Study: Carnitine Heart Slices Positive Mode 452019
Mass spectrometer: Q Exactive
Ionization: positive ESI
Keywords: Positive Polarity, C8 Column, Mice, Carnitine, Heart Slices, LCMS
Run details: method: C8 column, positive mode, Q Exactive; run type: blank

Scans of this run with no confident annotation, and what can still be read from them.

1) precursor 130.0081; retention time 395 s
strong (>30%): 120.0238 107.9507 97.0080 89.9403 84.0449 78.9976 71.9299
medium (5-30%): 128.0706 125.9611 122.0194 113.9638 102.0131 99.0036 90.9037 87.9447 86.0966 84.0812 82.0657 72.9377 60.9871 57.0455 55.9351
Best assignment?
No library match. No formula scored well.

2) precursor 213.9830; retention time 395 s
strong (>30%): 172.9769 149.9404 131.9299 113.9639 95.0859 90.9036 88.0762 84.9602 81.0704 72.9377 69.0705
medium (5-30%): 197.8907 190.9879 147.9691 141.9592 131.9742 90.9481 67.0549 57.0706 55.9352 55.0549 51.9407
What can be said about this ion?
Likely iron adduct ion: FeC6H9N3Cl+. This scan alone may not settle the call.

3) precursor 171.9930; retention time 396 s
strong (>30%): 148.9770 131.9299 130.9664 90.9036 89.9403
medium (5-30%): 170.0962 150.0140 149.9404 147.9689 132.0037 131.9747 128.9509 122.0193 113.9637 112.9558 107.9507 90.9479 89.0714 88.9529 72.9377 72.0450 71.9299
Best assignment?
Likely inorganic or metal-containing ion.

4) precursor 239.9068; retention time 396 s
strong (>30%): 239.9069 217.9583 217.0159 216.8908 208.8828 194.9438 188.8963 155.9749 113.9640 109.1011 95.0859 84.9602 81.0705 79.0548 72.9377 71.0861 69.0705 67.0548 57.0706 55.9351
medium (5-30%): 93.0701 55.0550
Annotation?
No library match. No formula scored well.

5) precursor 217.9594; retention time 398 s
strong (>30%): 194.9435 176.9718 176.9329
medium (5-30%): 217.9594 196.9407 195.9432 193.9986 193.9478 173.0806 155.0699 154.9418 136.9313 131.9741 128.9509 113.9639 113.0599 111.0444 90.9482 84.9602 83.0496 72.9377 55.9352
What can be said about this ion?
Likely inorganic or metal-containing ion.

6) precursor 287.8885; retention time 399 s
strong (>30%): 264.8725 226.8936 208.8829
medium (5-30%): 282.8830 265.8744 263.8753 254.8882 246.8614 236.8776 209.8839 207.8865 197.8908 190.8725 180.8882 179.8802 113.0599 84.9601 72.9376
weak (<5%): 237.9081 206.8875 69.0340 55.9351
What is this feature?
Likely inorganic or metal-containing ion.

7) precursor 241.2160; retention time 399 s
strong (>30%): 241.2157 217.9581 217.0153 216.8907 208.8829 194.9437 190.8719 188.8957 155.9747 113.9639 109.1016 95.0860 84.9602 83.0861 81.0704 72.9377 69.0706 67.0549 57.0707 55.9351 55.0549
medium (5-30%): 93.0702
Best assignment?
Likely formula C15H28O2 ([M+H]+, ion C15H29O2+). Some main peaks are unassigned, so the spectrum may be mixed.

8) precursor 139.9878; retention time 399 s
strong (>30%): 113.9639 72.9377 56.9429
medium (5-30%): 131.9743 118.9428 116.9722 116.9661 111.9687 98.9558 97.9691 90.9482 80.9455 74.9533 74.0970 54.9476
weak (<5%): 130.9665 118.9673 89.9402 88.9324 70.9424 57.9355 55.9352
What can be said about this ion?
Likely inorganic or metal-containing ion.

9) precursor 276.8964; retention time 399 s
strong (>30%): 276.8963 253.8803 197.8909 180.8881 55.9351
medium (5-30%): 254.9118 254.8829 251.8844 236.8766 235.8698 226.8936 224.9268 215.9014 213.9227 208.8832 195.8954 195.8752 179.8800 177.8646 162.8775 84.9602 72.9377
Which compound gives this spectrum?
Likely inorganic or metal-containing ion.

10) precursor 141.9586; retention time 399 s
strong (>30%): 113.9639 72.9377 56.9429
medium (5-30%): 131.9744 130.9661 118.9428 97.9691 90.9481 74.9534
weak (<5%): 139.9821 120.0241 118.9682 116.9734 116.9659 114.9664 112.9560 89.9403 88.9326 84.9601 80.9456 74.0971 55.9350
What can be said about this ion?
Likely inorganic or metal-containing ion.

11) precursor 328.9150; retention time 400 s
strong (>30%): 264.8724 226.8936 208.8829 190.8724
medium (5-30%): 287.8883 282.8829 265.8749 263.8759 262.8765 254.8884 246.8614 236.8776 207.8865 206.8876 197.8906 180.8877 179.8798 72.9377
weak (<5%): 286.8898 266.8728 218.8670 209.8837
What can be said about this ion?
Likely inorganic or metal-containing ion.

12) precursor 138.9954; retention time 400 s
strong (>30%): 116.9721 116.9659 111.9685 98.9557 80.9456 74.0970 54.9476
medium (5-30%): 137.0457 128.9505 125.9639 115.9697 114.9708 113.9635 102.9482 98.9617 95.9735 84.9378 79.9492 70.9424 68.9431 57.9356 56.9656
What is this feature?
Likely inorganic or metal-containing ion.

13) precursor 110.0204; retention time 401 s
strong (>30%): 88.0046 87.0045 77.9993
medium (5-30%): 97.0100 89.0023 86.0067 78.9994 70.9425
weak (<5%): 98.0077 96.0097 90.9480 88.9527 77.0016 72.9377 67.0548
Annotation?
Likely magnesium adduct ion: MgC2H4N3O+. This scan alone may not settle the call.

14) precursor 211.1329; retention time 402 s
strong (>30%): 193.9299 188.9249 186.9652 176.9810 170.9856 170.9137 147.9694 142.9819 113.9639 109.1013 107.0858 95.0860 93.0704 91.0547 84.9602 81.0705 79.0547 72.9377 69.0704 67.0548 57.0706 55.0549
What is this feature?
Ion formula probably C12H19O3+.
Fragment ions: 55.0549 C4H7+ | 57.0706 C4H9+ | 67.0548 C5H7+ | 69.0704 C5H9+ | 79.0547 C6H7+ | 81.0705 C6H9+ | 91.0547 C7H7+ | 93.0704 C7H9+ | 95.0860 C7H11+ | 107.0858 C8H11+ | 109.1013 C8H13+

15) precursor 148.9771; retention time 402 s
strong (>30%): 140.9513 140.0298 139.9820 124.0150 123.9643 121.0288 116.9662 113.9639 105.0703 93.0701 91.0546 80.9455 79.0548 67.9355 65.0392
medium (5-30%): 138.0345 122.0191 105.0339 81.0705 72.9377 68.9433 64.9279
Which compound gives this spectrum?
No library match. No formula scored well.

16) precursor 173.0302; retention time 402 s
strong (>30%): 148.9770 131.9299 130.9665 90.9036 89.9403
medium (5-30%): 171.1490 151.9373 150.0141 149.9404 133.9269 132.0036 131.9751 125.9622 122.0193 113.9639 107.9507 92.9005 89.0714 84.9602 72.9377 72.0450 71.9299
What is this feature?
Likely inorganic or metal-containing ion.

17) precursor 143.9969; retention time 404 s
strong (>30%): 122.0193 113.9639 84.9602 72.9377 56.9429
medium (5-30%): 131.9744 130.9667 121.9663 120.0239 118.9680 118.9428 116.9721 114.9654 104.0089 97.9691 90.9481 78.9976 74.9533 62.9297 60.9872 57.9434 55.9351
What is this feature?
Likely inorganic or metal-containing ion.

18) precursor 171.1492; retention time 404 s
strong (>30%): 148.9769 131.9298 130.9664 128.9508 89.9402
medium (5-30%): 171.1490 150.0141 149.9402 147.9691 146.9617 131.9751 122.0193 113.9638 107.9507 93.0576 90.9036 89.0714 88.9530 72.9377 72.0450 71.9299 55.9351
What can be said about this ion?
Ion formula probably C9H19N2O+. The call may need more than this one scan. Some main peaks are unassigned, so the spectrum may be mixed.

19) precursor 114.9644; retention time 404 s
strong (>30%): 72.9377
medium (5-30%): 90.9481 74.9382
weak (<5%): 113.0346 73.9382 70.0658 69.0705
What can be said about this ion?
Likely inorganic or metal-containing ion.

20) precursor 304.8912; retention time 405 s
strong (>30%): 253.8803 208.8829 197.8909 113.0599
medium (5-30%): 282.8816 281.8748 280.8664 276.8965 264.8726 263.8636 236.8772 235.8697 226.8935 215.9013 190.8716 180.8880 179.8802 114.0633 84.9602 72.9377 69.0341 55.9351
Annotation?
Likely inorganic or metal-containing ion.

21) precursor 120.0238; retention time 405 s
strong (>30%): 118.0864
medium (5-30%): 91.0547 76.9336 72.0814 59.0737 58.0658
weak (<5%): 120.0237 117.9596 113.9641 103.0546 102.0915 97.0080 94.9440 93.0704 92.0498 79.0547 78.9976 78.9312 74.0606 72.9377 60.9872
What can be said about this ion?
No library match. No formula scored well.

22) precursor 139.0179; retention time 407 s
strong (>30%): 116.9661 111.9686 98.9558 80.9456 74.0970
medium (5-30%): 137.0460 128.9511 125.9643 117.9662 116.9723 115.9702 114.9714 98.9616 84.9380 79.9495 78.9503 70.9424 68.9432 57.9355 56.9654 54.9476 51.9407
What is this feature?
Likely inorganic or metal-containing ion.
